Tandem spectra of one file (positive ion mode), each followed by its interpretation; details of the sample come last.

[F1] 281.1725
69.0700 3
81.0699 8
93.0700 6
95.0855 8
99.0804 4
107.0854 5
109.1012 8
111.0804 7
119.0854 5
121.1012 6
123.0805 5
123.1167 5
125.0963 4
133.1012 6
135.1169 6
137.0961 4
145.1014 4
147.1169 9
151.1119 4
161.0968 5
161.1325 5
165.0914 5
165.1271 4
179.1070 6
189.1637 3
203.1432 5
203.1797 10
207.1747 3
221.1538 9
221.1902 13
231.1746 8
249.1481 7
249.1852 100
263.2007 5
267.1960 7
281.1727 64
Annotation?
Best ion formula, uncertain: C14H26NaO4+. Some main peaks are unassigned, so the spectrum may be mixed. Observed at 21.4 min.

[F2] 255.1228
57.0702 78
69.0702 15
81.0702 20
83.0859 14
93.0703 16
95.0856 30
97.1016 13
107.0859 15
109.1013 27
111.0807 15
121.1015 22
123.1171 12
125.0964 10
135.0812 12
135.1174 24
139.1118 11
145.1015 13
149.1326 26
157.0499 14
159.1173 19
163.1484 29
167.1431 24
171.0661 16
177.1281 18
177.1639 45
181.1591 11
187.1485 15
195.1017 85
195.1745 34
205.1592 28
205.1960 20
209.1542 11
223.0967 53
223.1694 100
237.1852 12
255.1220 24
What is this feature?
C13H19O5+; most likely C13H18O5 as [M+H]+. No structure assigned. Confidence 0.89. Observed at 21.4 min.
Assigned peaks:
- m/z 255.1220 C13H19O5+ (precursor)
- m/z 223.0967 C12H15O4+ (loss of CH4O)
- m/z 195.1017 C11H15O3+ (loss of C2H4O2)
- m/z 177.1281 C12H17O+ (loss of CH2O4)
- m/z 171.0661 C8H11O4+ (loss of C5H8O)
- m/z 167.1431 C11H19O+ (loss of C2O4)
- m/z 159.1173 C12H15+ (loss of CH4O5)
- m/z 157.0499 C7H9O4+ (loss of C6H10O)
- m/z 149.1326 C11H17+
- m/z 145.1015 C11H13+
- m/z 139.1118 C9H15O+
- m/z 135.1174 C10H15+
- m/z 135.0812 C9H11O+
- m/z 125.0964 C8H13O+
- m/z 123.1171 C9H15+
- m/z 121.1015 C9H13+
- m/z 111.0807 C7H11O+
- m/z 109.1013 C8H13+
- m/z 107.0859 C8H11+
- m/z 97.1016 C7H13+
- m/z 95.0856 C7H11+
- m/z 93.0703 C7H9+
- m/z 83.0859 C6H11+
- m/z 81.0702 C6H9+
- m/z 69.0702 C5H9+
- m/z 57.0702 C4H9+

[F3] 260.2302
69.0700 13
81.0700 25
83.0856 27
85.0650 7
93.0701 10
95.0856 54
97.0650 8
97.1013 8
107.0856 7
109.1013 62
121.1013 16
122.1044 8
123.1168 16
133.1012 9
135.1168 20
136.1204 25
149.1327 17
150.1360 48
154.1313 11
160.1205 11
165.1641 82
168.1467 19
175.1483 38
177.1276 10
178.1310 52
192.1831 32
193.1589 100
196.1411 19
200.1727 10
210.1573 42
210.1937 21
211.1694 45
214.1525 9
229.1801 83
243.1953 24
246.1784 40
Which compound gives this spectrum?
C15H31O3+; most likely C15H30O3 as [M+H]+. No structure assigned. What was isolated is the M+1 isotope of that ion. Confidence 0.75. Observed at 21.4 min.

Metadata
Source given for the study: environmental samples
Preparation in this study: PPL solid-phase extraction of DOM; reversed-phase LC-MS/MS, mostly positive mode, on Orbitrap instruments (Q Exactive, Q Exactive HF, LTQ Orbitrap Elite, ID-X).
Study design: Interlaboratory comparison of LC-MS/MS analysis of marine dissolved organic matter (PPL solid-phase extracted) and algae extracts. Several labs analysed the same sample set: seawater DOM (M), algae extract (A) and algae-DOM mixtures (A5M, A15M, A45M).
Material: algae extract 45% in marine DOM
Method: laboratory 24
Extract: PPL solid-phase extraction
Project: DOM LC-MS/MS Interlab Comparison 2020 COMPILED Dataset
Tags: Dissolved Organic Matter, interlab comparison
